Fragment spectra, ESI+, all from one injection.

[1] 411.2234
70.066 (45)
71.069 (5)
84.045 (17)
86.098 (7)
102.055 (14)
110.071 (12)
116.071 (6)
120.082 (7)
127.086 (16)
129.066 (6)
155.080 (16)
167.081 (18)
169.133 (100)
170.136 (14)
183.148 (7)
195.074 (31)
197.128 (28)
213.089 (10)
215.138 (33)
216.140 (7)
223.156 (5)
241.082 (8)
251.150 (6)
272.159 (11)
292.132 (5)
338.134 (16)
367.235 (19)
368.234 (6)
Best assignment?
Mass differences fit CO2 to 367.235. Fragments with one fitting formula: 129.066 C5H9N2O2+, 116.071 C5H10NO2+, 102.055 C4H8NO2+, 84.045 C4H6NO+, 70.066 C4H8N+. Commonly read as 84.045 (glutamate or glutamine fragment), 70.066 (proline immonium), though other structures fit. No formula scored well. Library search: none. Retention 3.5 min.

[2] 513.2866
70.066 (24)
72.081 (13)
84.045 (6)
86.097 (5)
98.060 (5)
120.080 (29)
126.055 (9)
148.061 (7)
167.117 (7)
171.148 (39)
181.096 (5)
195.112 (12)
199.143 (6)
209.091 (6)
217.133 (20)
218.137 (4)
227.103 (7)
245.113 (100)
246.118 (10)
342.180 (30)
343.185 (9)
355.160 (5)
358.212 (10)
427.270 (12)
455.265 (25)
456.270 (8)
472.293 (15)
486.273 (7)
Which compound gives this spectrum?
Fragments with one fitting formula: 120.080 C8H10N+, 84.045 C4H6NO+, 72.081 C4H10N+. Commonly read as 120.080 (phenylalanine immonium), though other structures fit. No formula scored well. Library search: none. Retention 3.5 min.

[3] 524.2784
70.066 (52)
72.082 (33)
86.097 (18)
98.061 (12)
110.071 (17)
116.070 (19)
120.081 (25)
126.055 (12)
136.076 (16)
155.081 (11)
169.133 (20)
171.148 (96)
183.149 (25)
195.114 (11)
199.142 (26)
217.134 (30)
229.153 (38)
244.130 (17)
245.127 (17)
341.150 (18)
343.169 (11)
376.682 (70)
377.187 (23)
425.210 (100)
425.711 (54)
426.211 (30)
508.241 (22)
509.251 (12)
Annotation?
Fragments with one fitting formula: 136.076 C8H10NO+, 120.081 C8H10N+, 116.070 C5H10NO2+, 98.061 C5H8NO+, 86.097 C5H12N+, 72.082 C4H10N+, 70.066 C4H8N+. Commonly read as 136.076 (tyrosine immonium), 120.081 (phenylalanine immonium), 86.097 (leucine or isoleucine immonium), though other structures fit. No formula scored well. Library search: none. Retention 3.5 min.

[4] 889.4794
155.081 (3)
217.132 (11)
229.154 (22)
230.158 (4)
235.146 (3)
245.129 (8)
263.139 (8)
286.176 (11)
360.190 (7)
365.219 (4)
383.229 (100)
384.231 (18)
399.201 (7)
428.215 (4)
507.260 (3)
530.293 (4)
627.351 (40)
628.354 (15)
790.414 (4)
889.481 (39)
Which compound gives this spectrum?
Tentatively CCC(C)C(NC(=O)C1CCCN1C(=O)CNC(=O)C1CCCN1C(=O)C(Cc1ccccc1)NC(=O)C1CCCN1C(=O)C(Cc1ccc(O)cc1)NC(=O)C(N)C(C)C)C(=O)O or a related isomer (C46H64N8O10, [M+H]+). Class: Carboxylic acids and derivatives. Confidence 0.51. Retention 3.6 min.
Ranked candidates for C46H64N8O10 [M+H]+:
38% CCC(C)C(NC(=O)C1CCCN1C(=O)CNC(=O)C1CCCN1C(=O)C(Cc1ccccc1)NC(=O)C1CCCN1C(=O)C(Cc1ccc(O)cc1)NC(=O)C(N)C(C)C)C(=O)O
62% other
Fragment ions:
889.481 = C46H65N8O10+ (precursor)
263.139 = C14H19N2O3+
245.129 = C14H17N2O2+
229.154 = C11H21N2O3+

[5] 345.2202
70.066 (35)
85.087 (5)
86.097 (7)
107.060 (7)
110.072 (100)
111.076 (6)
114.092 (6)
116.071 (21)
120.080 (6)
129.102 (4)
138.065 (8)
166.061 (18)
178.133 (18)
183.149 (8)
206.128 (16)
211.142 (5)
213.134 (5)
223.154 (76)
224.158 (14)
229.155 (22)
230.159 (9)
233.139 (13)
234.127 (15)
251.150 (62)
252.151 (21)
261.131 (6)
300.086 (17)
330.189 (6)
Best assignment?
Reads as magnesium adduct ion (MgC13H34N2O5Na+). Confidence 0.51. Retention 3.7 min.

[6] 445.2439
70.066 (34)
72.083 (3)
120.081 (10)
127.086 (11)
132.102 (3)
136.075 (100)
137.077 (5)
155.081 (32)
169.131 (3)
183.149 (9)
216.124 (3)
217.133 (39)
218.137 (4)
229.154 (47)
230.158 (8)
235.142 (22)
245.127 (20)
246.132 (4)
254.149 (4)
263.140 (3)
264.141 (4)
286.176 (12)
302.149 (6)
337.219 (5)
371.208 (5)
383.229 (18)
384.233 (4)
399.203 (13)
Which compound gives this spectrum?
Mass differences fit C2H6O to 399.203. Fragments with one fitting formula: 120.081 C8H10N+, 70.066 C4H8N+. Commonly read as 70.066 (proline immonium), though other structures fit. No formula scored well. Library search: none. Retention 3.7 min.

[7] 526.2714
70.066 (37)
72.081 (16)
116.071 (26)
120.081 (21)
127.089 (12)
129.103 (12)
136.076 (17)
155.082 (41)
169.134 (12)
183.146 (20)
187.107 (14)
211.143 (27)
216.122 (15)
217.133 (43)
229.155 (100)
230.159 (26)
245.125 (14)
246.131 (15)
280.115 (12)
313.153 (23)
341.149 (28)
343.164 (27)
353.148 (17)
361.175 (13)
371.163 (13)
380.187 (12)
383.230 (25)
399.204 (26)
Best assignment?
Likely formula C23H41N3O9 ([M+Na]+, ion C23H41N3NaO9+). Another ion of the same compound would help confirm this. Confidence 0.73. Retention 3.7 min.
Fragment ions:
380.187 = C14H31NNaO9+
313.153 = C15H23NO6+•
280.115 = C12H19NNaO5+
246.131 = C9H21NNaO5+
245.125 = C12H18N2NaO2+
217.133 = C13H17N2O+
216.122 = C10H18NO4+
211.143 = C11H19N2O2+
187.107 = C8H15N2O3+
183.146 = C8H20N2NaO+
169.134 = C9H17N2O+
136.076 = C8H10NO+
129.103 = C6H13N2O+
120.081 = C8H10N+
116.071 = C5H10NO2+
72.081 = C4H10N+

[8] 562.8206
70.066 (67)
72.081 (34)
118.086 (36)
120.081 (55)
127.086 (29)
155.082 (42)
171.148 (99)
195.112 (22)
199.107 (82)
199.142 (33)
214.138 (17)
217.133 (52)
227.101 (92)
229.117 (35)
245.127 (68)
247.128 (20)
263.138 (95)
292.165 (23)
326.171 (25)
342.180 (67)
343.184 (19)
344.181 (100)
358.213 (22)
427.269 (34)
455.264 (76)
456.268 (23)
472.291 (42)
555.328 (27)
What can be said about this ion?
Fragments with one fitting formula: 120.081 C8H10N+, 118.086 C5H12NO2+, 72.081 C4H10N+, 70.066 C4H8N+. Commonly read as 120.081 (phenylalanine immonium), 70.066 (proline immonium), though other structures fit. No formula scored well. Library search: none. Retention 3.7 min.

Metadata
MS platform: impact
Run type: medium control
Time: 72 h
Setting: static 24-well plate, 37 C
Medium: LB
Dataset: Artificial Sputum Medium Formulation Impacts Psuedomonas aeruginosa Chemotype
